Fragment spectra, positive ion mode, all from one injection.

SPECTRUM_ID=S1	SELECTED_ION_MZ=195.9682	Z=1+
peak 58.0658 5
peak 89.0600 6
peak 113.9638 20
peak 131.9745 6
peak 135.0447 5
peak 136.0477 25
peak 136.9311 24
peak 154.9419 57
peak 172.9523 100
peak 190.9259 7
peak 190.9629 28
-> Likely inorganic or metal-containing ion. tR 32 s.

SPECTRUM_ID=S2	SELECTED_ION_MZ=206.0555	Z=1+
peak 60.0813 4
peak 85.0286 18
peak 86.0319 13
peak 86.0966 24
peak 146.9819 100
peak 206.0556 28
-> [M+Na]+ of C5H14NO4P; best candidate, uncertain: Phosphocholine, C[N+](C)(C)CCOP(=O)([O-])O. tR 16 s.
Ranked candidates for C5H14NO4P [M+Na]+: Phosphocholine, C[N+](C)(C)CCOP(=O)([O-])O, p=0.67; something else, p=0.33
Annotated peaks: 60.0813 = C3H10N+; 86.0966 = C5H12N+; 146.9819 = C2H5NaO4P+ (C3H9N lost); 206.0556 = C5H14NNaO4P+ precursor

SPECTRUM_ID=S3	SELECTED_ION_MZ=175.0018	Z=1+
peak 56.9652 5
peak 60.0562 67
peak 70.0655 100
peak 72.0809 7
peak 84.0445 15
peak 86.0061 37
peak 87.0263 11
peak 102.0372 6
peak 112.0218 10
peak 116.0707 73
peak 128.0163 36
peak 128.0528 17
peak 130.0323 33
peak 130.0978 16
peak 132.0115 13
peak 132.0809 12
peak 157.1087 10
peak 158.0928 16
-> No formula scored well. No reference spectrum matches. tR 35 s.

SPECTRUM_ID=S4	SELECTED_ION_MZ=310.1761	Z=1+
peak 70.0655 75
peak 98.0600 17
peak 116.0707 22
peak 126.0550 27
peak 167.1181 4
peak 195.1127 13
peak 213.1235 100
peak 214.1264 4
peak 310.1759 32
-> Likely Pro-Pro-Pro, O=C(O)C1CCCN1C(=O)C1CCCN1C(=O)C1CCCN1 or a close isomer (C15H23N3O4, [M+H]+). Class: Polypeptides. tR 24 s.
Ranked candidates for C15H23N3O4 [M+H]+: Pro-Pro-Pro, O=C(O)C1CCCN1C(=O)C1CCCN1C(=O)C1CCCN1, p=0.79; something else, p=0.21
Annotated peaks: 70.0655 = C4H8N+; 98.0600 = C5H8NO+; 116.0707 = C5H10NO2+; 126.0550 = C6H8NO2+; 167.1181 = C9H15N2O+; 195.1127 = C10H15N2O2+; 213.1235 = C10H17N2O3+ (C5H7NO lost); 310.1759 = C15H24N3O4+ precursor

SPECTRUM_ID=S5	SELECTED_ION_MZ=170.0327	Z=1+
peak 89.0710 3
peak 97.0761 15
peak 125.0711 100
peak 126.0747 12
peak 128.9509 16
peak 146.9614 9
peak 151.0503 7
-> Likely inorganic or metal-containing ion. This scan alone may not settle the call. tR 29 s.

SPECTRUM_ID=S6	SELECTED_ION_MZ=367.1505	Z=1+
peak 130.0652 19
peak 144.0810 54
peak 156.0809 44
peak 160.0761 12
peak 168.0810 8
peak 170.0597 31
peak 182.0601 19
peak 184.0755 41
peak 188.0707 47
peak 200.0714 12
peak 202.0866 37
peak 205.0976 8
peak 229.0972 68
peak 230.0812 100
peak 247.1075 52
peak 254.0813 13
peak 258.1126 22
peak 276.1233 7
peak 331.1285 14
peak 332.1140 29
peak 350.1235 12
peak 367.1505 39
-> Precursor loses NH3 to 350.1235, H2O + NH3 to 332.1140, 2 H2O to 331.1285. Tentative formulas, best first: C17H23N2O7+ (score 0.83, explains 100%). If right, neutral C17H22N2O7, [M+H]+. If C17H23N2O7+: main product ions: 350.1235 C17H20NO7+, 332.1140 C17H18NO6+, 331.1285 C17H19N2O5+, 276.1233 C15H18NO4+, 258.1126 C15H16NO3+, 254.0813 C15H12NO3+, 247.1075 C13H15N2O3+, 230.0812 C13H12NO3+, 229.0972 C13H13N2O2+, 205.0976 C11H13N2O2+, 202.0866 C12H12NO2+, 200.0714 C12H10NO2+, 188.0707 C11H10NO2+, 184.0755 C12H10NO+, 182.0601 C12H8NO+, 170.0597 C11H8NO+, 168.0810 C12H10N+, 160.0761 C10H10NO+, 156.0809 C11H10N+, 144.0810 C10H10N+, 130.0652 C9H8N+. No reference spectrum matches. tR 28 s.

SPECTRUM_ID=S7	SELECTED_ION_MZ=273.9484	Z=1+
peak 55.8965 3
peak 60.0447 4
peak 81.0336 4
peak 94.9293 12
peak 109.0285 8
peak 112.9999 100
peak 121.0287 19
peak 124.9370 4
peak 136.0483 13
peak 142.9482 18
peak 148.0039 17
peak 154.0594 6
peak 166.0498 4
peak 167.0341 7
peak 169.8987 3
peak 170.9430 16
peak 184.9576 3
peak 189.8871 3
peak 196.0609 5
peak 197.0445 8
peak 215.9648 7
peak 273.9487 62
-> Likely inorganic or metal-containing ion. This scan alone may not settle the call. tR 15 s.

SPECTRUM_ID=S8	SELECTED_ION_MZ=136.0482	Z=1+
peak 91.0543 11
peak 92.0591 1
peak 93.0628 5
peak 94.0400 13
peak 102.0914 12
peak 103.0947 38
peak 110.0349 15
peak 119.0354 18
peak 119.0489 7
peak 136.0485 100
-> Small ions: 94.0400 C4H4N3+. No formula scored well. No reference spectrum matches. tR 15 s.

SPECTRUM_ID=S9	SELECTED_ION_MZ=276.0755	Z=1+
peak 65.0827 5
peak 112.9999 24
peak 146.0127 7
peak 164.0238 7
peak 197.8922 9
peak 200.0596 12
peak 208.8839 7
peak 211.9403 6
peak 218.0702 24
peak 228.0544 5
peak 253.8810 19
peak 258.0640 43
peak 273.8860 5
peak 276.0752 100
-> Likely metal adduct ion. This scan alone may not settle the call. tR 33 s.

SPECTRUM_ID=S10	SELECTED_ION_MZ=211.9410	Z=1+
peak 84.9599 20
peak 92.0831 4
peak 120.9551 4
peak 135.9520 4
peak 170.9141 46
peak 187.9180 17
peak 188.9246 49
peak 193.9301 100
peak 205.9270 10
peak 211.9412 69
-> Likely inorganic or metal-containing ion. tR 35 s.

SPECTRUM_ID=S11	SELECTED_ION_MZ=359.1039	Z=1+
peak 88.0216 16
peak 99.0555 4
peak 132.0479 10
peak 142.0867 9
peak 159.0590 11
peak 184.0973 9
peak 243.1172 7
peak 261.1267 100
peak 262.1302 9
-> Likely Phosphopantetheine, CC(C)(COP(=O)(O)O)C(O)C(=O)NCCC(=O)NCCS (C11H23N2O7PS, [M+H]+). Class: Organic phosphoric acids and derivatives. tR 31 s.
Ranked candidates for C11H23N2O7PS [M+H]+: Phosphopantetheine, CC(C)(COP(=O)(O)O)C(O)C(=O)NCCC(=O)NCCS, p=0.80; something else, p=0.20
Annotated peaks: 88.0216 = C3H6NS+; 99.0555 = C4H7N2O+; 132.0479 = C5H10NOS+ (piece *CCC(=O)NCCS); 142.0867 = C7H12NO2+; 159.0590 = C6H11N2OS+; 184.0973 = C9H14NO3+; 243.1172 = C9H24O3PS+; 261.1267 = C11H21N2O3S+ (piece *CC(C)(C)C(O)C(=O)NCCC(=O)NCCS)

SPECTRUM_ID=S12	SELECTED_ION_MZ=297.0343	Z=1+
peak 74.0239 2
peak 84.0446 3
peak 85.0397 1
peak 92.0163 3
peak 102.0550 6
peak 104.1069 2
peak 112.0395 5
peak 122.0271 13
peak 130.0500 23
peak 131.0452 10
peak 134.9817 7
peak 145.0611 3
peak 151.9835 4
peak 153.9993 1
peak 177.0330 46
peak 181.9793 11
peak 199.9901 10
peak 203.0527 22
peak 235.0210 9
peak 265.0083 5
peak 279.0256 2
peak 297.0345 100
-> Composition C7H15NaO9P+; not identified further. This ion alone may not settle the call. tR 18 s.

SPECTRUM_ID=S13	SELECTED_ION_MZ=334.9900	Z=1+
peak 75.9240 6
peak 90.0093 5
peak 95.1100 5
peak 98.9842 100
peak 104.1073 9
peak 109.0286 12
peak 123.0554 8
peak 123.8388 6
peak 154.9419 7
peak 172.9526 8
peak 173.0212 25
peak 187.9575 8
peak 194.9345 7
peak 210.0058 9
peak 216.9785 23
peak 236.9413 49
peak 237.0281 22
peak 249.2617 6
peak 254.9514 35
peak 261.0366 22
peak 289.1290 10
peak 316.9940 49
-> Likely inorganic or metal-containing ion. This scan alone may not settle the call. tR 18 s.

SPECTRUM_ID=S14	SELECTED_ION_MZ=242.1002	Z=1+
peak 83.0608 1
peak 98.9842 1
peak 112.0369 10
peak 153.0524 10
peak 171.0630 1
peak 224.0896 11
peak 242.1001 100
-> Likely pantothenic acid, CC(C)(CO)C(O)C(=O)NCCC(=O)O (C9H17NO5, [M+Na]+). tR 32 s.
Ranked candidates for C9H17NO5 [M+Na]+: pantothenic acid, CC(C)(CO)C(O)C(=O)NCCC(=O)O, p=0.85; something else, p=0.15
Annotated peaks: 112.0369 = C3H7NNaO2+; 153.0524 = C6H10NaO3+ (C3H7NO2 lost); 171.0630 = C6H12NaO4+ (C3H5NO lost); 224.0896 = C9H15NNaO4+ (H2O lost); 242.1001 = C9H17NNaO5+ precursor

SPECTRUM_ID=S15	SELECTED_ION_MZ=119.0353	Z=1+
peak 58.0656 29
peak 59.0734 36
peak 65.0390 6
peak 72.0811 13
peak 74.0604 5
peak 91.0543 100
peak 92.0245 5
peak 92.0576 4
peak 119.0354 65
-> Composition C5H3N4+; not identified further. This ion alone may not settle the call. tR 20 s.

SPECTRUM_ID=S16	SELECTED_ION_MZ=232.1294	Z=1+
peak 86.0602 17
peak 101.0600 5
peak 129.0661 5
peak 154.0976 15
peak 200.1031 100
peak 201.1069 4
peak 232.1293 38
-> C9H18N3O4+; most likely C9H17N3O4 as [M+H]+. No structure assigned. This scan alone may not settle the call. tR 26 s.
Annotated peaks: 86.0602 = C4H8NO+; 101.0600 = C5H9O2+; 129.0661 = C5H9N2O2+; 154.0976 = C7H12N3O+ (C2H6O3 lost); 200.1031 = C8H14N3O3+ (CH4O lost); 232.1293 = C9H18N3O4+ precursor

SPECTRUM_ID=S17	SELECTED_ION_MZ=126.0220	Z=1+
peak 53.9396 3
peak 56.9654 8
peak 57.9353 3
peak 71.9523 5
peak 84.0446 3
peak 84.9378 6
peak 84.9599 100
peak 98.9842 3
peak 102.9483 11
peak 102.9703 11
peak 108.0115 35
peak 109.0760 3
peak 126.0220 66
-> C2H7NO3S, seen as [M+H]+; assigned to Taurine, NCCS(=O)(=O)O. Much of the strong signal is not assigned to this ion. tR 24 s.

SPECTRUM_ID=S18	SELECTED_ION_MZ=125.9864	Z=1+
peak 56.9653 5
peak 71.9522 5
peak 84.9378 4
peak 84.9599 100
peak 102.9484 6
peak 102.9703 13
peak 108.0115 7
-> Likely inorganic or metal-containing ion. tR 35 s.

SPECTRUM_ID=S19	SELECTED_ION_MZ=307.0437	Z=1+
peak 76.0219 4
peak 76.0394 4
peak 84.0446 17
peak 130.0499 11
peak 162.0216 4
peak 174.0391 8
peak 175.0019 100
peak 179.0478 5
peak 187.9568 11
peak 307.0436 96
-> [M+K]+ of C10H12N4O5; best candidate, uncertain: Inosine, O=c1nc[nH]c2c1ncn2C1OC(CO)C(O)C1O. This ion alone may not settle the call. tR 16 s.
Annotated peaks: 76.0394 = C2H6NO2+; 84.0446 = C4H6NO+; 130.0499 = C5H8NO3+; 174.0391 = C6H8NO5+; 175.0019 = C5H4KN4O+; 179.0478 = C8H12KO2+; 307.0436 = C10H12KN4O5+ precursor

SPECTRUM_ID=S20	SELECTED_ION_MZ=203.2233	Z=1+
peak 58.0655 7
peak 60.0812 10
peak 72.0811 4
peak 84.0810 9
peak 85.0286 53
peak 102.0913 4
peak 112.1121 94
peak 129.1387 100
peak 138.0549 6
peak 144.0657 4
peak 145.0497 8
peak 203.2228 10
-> C10H26N4, seen as [M+H]+; assigned to Spermine, NCCCNCCCCNCCCN. Much of the strong signal is not assigned to this ion. tR 25 s.

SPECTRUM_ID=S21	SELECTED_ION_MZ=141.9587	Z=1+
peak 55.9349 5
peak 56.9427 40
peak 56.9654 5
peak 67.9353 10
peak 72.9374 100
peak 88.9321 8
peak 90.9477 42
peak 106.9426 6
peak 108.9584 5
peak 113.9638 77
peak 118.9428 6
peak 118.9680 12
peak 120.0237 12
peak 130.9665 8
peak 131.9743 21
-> Likely inorganic or metal-containing ion. tR 25 s.

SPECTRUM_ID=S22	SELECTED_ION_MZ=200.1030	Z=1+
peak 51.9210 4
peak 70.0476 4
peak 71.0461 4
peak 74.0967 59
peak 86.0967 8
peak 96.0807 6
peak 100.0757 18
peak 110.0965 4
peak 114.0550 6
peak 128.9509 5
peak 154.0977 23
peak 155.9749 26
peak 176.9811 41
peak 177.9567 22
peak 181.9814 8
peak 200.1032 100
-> Tentative composition C8H14N3O3+. Possibly formed in the source. tR 28 s.
Annotated peaks: 74.0967 = C4H12N+; 86.0967 = C5H12N+; 96.0807 = C6H10N+; 100.0757 = C5H10NO+; 110.0965 = C7H12N+ (CH2N2O3 lost); 114.0550 = C5H8NO2+ (C3H6N2O lost); 154.0977 = C7H12N3O+ (CH2O2 lost); 200.1032 = C8H14N3O3+ precursor

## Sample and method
Species: Mus musculus
Instrument: Q Exactive
Preparation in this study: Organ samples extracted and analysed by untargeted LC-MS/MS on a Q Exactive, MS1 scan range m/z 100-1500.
Sample metadata: material: brain; sex: female
Title: ABX 3D Mouse Plates 22-28
Accession: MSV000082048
